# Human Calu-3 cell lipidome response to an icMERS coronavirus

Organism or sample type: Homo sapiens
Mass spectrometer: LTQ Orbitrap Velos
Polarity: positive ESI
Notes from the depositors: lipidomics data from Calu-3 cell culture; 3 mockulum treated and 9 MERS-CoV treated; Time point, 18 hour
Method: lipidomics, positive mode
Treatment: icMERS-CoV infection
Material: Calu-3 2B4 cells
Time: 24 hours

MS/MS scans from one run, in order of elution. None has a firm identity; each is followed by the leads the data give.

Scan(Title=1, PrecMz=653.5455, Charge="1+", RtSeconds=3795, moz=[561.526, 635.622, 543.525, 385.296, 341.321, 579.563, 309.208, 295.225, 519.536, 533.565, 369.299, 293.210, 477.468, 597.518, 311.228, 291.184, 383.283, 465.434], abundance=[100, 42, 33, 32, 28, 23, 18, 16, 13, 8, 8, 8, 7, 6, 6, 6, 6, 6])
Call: Best ion formula, uncertain: C43H73O4+. A better scan would help confirm this.

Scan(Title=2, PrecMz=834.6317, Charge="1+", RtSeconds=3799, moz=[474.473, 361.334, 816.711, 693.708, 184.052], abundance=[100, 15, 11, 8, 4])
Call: Best ion formula, uncertain: C49H89NO7P+. A better scan would help confirm this.

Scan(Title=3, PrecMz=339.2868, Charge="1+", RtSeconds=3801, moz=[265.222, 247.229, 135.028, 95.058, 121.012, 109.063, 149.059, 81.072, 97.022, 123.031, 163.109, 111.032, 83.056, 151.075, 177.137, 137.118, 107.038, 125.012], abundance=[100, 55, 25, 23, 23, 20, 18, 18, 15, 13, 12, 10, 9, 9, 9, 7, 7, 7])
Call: Best ion formula, uncertain: C21H39O3+. A better scan would help confirm this. Much of the strong signal is not assigned to this ion.

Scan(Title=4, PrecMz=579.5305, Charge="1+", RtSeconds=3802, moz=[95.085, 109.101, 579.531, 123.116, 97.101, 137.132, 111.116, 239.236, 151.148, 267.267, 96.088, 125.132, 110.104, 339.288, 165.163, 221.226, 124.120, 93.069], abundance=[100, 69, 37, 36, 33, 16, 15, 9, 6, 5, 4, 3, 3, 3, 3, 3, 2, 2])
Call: Best ion formula, uncertain: C37H71O4+.
Assigned peaks: 579.531 C37H71O4+ (precursor) | 267.267 C18H35O+ | 239.236 C16H31O+ | 151.148 C11H19+ | 137.132 C10H17+ | 123.116 C9H15+ | 111.116 C8H15+ | 109.101 C8H13+ | 97.101 C7H13+ | 95.085 C7H11+

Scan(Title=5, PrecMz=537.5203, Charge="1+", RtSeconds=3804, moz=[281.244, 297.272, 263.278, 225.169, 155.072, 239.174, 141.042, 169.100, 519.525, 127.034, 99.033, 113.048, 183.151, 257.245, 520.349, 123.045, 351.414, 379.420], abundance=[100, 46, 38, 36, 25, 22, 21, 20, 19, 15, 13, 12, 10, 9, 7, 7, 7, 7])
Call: Best ion formula, uncertain: C35H69O3+. Another ion of the same compound would help confirm this. Much of the strong signal is not assigned to this ion.

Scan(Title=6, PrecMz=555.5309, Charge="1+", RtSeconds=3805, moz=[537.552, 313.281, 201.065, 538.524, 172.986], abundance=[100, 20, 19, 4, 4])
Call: Best ion formula, uncertain: C35H71O4+. A better scan would help confirm this. Much of the strong signal is not assigned to this ion.

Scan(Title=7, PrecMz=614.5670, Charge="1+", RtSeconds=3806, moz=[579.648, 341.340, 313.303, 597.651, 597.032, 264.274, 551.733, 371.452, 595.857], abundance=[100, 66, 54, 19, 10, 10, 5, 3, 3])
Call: Ion formula C37H76NO5+; adduct and structure open. A better scan would help confirm this. Much of the strong signal is not assigned to this ion.

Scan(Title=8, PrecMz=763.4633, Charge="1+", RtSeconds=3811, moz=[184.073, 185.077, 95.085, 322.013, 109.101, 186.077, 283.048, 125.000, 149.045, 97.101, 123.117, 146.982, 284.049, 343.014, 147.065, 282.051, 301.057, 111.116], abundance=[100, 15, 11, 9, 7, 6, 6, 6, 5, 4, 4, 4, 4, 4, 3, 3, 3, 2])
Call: Low-mass fragments fit 109.101 C8H13+, 95.085 C7H11+.

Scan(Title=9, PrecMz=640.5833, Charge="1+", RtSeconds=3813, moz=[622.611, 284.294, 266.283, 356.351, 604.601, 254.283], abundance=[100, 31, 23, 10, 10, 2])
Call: Ion formula C39H78NO5+; adduct and structure open. Much of the strong signal is not assigned to this ion.

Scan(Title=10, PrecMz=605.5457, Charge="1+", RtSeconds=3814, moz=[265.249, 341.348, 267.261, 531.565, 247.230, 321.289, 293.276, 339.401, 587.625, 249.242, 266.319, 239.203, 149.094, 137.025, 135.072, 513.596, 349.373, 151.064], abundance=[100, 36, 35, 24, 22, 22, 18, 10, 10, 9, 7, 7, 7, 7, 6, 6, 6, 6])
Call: Best ion formula, uncertain: C39H73O4+.

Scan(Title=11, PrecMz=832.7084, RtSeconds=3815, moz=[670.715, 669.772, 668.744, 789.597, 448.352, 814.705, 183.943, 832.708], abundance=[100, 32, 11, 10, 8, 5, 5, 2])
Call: Best ion formula, uncertain: C48H96NO9+. What was isolated is the M+2 isotope of that ion.

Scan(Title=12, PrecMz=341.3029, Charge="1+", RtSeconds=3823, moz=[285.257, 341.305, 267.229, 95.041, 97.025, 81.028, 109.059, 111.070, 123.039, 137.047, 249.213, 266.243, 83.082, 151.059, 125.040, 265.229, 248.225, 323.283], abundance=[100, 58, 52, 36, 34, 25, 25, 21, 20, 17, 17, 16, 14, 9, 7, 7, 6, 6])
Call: Best ion formula, uncertain: C21H41O3+. Much of the strong signal is not assigned to this ion.

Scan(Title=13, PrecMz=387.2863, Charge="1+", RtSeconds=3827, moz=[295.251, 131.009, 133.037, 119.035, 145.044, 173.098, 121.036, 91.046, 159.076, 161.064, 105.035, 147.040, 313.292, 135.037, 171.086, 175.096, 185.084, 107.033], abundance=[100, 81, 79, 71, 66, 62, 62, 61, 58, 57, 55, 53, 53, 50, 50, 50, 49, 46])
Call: Ion formula C25H39O3+; adduct and structure open. A better scan would help confirm this. Much of the strong signal is not assigned to this ion.

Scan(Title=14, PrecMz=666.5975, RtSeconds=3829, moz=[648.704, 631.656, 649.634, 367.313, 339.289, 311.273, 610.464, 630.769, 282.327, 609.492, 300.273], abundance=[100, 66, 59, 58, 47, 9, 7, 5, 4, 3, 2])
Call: Best ion formula, uncertain: C41H80NO5+. Much of the strong signal is not assigned to this ion.

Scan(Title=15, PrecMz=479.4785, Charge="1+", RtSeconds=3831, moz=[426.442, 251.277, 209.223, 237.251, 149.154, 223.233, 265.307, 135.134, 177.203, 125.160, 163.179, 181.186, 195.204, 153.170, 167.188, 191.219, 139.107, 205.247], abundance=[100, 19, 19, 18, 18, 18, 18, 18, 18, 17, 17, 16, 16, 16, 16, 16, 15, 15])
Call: Best ion formula, uncertain: C32H63O2+. Much of the strong signal is not assigned to this ion.

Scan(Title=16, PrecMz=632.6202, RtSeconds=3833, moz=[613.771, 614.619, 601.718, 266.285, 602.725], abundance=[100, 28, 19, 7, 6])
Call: Likely inorganic or metal-containing ion.

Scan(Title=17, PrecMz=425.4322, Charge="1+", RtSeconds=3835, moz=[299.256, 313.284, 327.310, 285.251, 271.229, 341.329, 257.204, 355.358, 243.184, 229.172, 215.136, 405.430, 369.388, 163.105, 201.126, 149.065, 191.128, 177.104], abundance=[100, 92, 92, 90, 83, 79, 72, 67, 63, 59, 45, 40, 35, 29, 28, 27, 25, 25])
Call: Best ion formula, uncertain: C28H57O2+. Much of the strong signal is not assigned to this ion.

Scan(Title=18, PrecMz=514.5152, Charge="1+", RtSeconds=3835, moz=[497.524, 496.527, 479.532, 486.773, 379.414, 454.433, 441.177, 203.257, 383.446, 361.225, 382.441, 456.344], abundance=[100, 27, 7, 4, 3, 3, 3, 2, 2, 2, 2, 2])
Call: Best ion formula, uncertain: C32H68NO3+. A better scan would help confirm this. Much of the strong signal is not assigned to this ion.

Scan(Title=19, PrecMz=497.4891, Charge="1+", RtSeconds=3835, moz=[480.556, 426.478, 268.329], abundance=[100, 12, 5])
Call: Best ion formula, uncertain: C32H65O3+. A better scan would help confirm this.

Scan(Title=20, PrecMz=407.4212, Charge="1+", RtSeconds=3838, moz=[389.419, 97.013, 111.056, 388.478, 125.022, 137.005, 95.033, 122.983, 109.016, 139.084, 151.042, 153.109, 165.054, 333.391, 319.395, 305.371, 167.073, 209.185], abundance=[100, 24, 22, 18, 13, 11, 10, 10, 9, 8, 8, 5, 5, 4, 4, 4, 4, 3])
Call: Ion formula C28H55O+; adduct and structure open. A better scan would help confirm this. Much of the strong signal is not assigned to this ion.

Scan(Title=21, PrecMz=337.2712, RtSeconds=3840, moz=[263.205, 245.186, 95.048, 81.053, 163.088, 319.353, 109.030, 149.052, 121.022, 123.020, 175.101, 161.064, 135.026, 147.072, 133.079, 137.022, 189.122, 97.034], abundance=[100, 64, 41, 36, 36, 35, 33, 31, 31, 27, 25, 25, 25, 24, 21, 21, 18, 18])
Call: Best ion formula, uncertain: C21H37O3+. A better scan would help confirm this. Much of the strong signal is not assigned to this ion.

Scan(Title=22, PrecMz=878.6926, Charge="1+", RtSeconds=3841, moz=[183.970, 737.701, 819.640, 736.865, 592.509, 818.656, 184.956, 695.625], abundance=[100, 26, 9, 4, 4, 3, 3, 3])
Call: Ion formula C52H97NO7P+; adduct and structure open. Another ion of the same compound would help confirm this. Much of the strong signal is not assigned to this ion.

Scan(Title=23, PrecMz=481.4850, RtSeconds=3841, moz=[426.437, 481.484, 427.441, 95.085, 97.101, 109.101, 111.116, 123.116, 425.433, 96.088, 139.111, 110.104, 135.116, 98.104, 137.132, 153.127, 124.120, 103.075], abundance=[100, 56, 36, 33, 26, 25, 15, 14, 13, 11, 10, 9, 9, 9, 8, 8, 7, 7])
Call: Low-mass fragments fit 153.127 C10H17O+, 139.111 C9H15O+, 137.132 C10H17+, 135.116 C10H15+, 123.116 C9H15+, 111.116 C8H15+, 109.101 C8H13+, 97.101 C7H13+, 95.085 C7H11+.

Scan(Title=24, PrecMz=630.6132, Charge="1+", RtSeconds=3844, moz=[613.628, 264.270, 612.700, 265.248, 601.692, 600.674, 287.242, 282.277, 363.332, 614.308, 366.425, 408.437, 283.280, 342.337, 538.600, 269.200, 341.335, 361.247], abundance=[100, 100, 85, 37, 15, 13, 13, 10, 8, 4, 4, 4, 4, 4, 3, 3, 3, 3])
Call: Best ion formula, uncertain: C42H80NO2+. Much of the strong signal is not assigned to this ion.

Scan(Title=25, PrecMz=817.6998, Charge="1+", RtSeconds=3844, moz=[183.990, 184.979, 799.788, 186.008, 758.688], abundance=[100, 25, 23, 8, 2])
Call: Best ion formula, uncertain: C47H96N2O6P+. What was isolated is the M+2 isotope of that ion.
